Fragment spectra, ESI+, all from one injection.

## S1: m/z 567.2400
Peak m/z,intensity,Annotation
81.0704,24,C6H9+
87.0445,18,C4H7O2+
89.0602,27,C4H9O2+
123.1169,17,C9H15+
133.0859,16,
181.1586,11,C12H21O+
185.1324,11,C14H17+
245.1533,12,C16H21O2+
267.1353,14,C16H20NaO2+
327.1563,15,C18H24NaO4+
387.1761,15,
447.2068,16,
507.2306,34,
567.2390,100,C26H40NaO12+ (precursor)
Assignment: C26H40NaO12+; most likely C26H40O12 as [M+Na]+. No structure assigned. Another ion of the same compound would help confirm this. (p = 0.93). Retention 289 s.

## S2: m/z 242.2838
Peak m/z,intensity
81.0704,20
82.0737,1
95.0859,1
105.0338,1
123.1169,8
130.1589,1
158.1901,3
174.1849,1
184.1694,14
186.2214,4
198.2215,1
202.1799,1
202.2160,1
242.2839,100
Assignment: The ion is C16H36N+. Retention 289 s.

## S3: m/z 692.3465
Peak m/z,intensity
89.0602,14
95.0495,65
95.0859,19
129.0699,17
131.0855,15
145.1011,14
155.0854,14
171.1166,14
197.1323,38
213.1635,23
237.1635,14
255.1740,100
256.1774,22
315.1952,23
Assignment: By mass alone: 171.1166 C13H15+, 155.0854 C12H11+, 145.1011 C11H13+, 131.0855 C10H11+, 129.0699 C10H9+, 95.0859 C7H11+, 95.0495 C6H7O+, 89.0602 C4H9O2+. Retention 289 s.

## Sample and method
Source: Homo sapiens
Instrument: Q Exactive
Preparation in this study: Dry skin swabs extracted and analysed by LC-MS on a Q Exactive; injection and extraction blanks included.
Sample: time: 2 days since placement; clinical group: pre rupture; material: skin swab, left hip (dry swab)
Study: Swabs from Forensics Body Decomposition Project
